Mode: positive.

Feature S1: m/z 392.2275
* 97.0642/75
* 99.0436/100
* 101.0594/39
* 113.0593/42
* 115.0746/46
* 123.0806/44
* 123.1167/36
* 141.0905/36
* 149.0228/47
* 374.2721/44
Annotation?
Tentative composition C18H34NO8+. Retention time: 10.2 min.
Annotated peaks: 149.0228 C8H5O3+; 141.0905 C8H13O2+; 123.1167 C9H15+; 123.0806 C8H11O+; 115.0746 C6H11O2+; 113.0593 C6H9O2+; 101.0594 C5H9O2+; 99.0436 C5H7O2+; 97.0642 C6H9O+

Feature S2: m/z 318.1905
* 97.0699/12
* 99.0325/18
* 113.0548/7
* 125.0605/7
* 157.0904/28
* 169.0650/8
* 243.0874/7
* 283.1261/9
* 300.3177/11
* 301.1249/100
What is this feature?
The ion is C15H28NO6+. This scan alone may not settle the call. Some main peaks are unassigned, so the spectrum may be mixed. Retention time: 10.0 min.

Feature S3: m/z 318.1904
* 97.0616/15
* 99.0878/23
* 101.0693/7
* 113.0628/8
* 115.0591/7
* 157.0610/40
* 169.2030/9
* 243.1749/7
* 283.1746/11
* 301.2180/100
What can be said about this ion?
The ion is C15H28NO6+. This scan alone may not settle the call. Some main peaks are unassigned, so the spectrum may be mixed. Retention time: 10.3 min.

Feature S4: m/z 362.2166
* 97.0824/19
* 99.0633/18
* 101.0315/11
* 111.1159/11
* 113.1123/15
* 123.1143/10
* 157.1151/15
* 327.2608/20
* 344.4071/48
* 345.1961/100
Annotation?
The ion is C17H32NO7+. This scan alone may not settle the call. Retention time: 9.9 min.

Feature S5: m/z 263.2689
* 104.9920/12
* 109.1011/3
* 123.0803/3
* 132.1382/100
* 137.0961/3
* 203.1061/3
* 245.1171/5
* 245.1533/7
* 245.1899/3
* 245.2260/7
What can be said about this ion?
Tentative composition C14H35N2O2+. Retention time: 10.2 min.
Annotated peaks: 132.1382 C7H18NO+

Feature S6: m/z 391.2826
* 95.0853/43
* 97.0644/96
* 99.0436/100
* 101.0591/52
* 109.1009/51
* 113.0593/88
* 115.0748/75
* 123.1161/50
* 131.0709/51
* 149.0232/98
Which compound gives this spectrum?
Likely formula C24H38O4 ([M+H]+, ion C24H39O4+). Retention time: 10.0 min.
Annotated peaks: 149.0232 C8H5O3+; 131.0709 C6H11O3+; 123.1161 C9H15+; 115.0748 C6H11O2+; 113.0593 C6H9O2+; 109.1009 C8H13+; 101.0591 C5H9O2+; 99.0436 C5H7O2+; 97.0644 C6H9O+; 95.0853 C7H11+

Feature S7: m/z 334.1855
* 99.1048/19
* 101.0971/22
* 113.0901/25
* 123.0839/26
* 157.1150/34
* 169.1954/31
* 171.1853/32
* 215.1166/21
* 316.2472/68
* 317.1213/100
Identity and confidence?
The ion is C15H28NO7+. This scan alone may not settle the call. Retention time: 10.2 min.

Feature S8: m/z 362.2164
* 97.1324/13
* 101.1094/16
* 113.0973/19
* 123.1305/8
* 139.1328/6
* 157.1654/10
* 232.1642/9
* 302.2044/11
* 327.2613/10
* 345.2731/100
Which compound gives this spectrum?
The ion is C17H32NO7+. This scan alone may not settle the call. Retention time: 10.1 min.

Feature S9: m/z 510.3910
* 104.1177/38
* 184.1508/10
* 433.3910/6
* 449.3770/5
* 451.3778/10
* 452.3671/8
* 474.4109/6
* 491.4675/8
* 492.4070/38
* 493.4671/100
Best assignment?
The ion is C26H57NO6P+. This scan alone may not settle the call. Some main peaks are unassigned, so the spectrum may be mixed. Retention time: 10.1 min.

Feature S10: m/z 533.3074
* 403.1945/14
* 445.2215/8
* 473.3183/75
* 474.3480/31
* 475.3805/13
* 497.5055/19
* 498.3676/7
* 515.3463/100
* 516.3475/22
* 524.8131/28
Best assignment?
Tentative composition C28H46NaO8+. This scan alone may not settle the call. Some main peaks are unassigned, so the spectrum may be mixed. Retention time: 10.0 min.

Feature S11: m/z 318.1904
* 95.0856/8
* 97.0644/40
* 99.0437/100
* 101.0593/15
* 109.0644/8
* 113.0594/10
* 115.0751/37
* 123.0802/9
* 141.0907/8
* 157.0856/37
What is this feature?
Likely formula C15H24O6 ([M+NH4]+, ion C15H28NO6+). Retention time: 10.3 min.
Structure candidates for C15H24O6 [M+NH4]+, most likely first: CC=COC1C(C2COC(C)(C)O2)OC2OC(C)(C)OC21, p=11%; none of these, p=89%
Annotated peaks: 157.0856 C8H13O3+; 141.0907 C8H13O2+; 123.0802 C8H11O+; 115.0751 C6H11O2+; 113.0594 C6H9O2+; 109.0644 C7H9O+; 101.0593 C5H9O2+; 99.0437 C5H7O2+; 97.0644 C6H9O+; 95.0856 C7H11+

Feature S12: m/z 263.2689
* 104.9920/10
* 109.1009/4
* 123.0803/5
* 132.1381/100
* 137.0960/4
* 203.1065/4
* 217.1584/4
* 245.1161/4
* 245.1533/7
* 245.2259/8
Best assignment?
Tentative composition C14H35N2O2+. Retention time: 10.0 min.
Annotated peaks: 132.1381 C7H18NO+

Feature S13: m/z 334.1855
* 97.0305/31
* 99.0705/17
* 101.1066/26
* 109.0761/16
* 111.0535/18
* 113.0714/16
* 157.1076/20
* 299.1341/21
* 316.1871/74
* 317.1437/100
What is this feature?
The ion is C15H28NO7+. This scan alone may not settle the call. Retention time: 10.3 min.

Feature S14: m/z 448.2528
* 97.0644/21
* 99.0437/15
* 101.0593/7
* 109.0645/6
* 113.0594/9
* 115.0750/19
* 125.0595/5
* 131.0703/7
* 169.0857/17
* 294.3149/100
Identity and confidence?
Fragments with one fitting formula: 131.0703 C6H11O3+, 125.0595 C7H9O2+, 115.0750 C6H11O2+, 113.0594 C6H9O2+, 109.0645 C7H9O+, 101.0593 C5H9O2+, 99.0437 C5H7O2+, 97.0644 C6H9O+. Retention time: 10.1 min.

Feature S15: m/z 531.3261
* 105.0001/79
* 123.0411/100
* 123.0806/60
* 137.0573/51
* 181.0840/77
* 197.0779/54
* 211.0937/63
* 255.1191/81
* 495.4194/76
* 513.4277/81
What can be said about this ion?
Fragments with one fitting formula: 123.0806 C8H11O+. Retention time: 10.1 min.

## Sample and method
Instrument: LTQ Velos ETD
Sample: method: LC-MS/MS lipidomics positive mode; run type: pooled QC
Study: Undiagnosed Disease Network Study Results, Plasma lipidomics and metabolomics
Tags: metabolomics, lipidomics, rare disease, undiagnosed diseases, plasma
